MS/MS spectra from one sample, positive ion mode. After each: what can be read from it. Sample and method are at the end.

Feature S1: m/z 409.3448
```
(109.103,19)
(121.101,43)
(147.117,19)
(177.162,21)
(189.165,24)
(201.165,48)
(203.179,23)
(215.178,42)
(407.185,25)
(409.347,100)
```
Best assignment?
Best ion formula, uncertain: C29H45O+. Another ion of the same compound would help confirm this. Retention 6.6 min.

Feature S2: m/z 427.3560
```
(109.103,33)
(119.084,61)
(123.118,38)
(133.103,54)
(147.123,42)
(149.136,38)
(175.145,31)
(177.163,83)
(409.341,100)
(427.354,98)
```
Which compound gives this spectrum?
Composition C29H47O2+; not identified further. Some main peaks are unassigned, so the spectrum may be mixed. Retention 6.6 min.

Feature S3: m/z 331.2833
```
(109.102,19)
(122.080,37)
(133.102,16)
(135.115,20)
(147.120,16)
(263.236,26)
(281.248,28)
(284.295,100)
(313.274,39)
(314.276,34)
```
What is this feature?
Best ion formula, uncertain: C19H39O4+. Some main peaks are unassigned, so the spectrum may be mixed. Retention 6.8 min.

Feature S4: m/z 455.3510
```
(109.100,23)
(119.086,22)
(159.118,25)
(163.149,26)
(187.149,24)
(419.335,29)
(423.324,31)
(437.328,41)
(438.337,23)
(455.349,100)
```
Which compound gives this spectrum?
Best ion formula, uncertain: C30H47O3+. Retention 6.8 min.

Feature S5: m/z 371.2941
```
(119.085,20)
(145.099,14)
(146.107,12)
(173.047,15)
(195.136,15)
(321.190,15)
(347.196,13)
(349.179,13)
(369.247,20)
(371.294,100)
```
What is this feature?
Best ion formula, uncertain: C25H39O2+. Some main peaks are unassigned, so the spectrum may be mixed. Retention 6.9 min.

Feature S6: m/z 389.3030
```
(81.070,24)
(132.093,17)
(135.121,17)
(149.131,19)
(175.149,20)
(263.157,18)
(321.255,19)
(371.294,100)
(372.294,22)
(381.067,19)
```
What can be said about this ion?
Composition C25H41O3+; not identified further. A better scan would help confirm this. Some main peaks are unassigned, so the spectrum may be mixed. Retention 6.9 min.

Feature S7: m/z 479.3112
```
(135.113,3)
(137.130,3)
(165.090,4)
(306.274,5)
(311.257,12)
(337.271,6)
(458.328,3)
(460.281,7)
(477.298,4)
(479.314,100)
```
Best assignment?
Best ion formula, uncertain: C29H44NaO4+. Another ion of the same compound would help confirm this. Retention 6.9 min.

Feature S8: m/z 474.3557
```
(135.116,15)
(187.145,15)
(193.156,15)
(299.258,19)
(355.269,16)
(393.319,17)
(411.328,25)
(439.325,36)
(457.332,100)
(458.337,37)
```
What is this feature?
Best ion formula, uncertain: C29H48NO4+. Retention 6.9 min.
Assigned peaks: 457.332 C29H45O4+ (loss of NH3) | 439.325 C29H43O3+ (loss of H2O + NH3) | 411.328 C28H43O2+ (loss of CH5NO2) | 299.258 C18H35O3+ | 135.116 C10H15+

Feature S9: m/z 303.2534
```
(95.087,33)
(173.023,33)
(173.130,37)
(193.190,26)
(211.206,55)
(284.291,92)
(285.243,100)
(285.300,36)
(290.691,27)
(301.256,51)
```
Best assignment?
A weak lead: MG 14:0, C17H34O4, [M+H]+. Some main peaks are unassigned, so the spectrum may be mixed. Retention 6.9 min.

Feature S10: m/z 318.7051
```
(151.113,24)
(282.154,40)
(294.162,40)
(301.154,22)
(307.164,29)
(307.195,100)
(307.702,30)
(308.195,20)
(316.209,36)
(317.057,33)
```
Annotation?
Unknown. Retention 7.0 min.

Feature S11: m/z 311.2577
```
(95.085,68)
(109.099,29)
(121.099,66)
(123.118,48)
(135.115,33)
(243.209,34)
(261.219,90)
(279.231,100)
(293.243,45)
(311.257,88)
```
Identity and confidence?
Composition C19H35O3+; not identified further. Some main peaks are unassigned, so the spectrum may be mixed. Retention 7.1 min.

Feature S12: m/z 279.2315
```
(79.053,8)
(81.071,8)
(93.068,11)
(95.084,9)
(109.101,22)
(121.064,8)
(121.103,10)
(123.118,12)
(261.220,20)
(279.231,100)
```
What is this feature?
Composition C18H31O2+; not identified further. Retention 7.1 min.

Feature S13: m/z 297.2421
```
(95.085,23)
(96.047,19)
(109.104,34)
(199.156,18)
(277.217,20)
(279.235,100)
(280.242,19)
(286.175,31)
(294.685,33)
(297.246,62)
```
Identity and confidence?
Unknown. Retention 7.1 min.

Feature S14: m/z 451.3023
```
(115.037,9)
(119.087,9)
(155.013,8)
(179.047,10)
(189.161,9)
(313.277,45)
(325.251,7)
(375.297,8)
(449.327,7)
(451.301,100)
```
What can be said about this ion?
By mass alone: 119.087 C9H11+. Retention 7.2 min.

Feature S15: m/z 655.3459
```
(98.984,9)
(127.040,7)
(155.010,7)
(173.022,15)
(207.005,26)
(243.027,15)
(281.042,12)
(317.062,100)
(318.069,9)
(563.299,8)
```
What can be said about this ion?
Ranked ion formulas (unconfirmed): C35H52NaO10+ 0.14. Retention 7.3 min.

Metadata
Species: Mus musculus
Acquired on: Bruker impact HD (Q-TOF)
Preparation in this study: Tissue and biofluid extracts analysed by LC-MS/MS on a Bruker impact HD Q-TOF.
Study design: Metabolomics of maternal and fetal tissues and biofluids in a mouse maternal immune stimulation (MIA) model at embryonic day 17.5. Dams were injected with saline or poly(I:C), and many organs were sampled to study the fetomaternal metabolome and the microbiome's role.
Treatment: poly(I:C) (maternal immune stimulation)
Time: embryonic day 17.5
Title: Maternal and fetal metabolites during MIA (mouse) E17.5
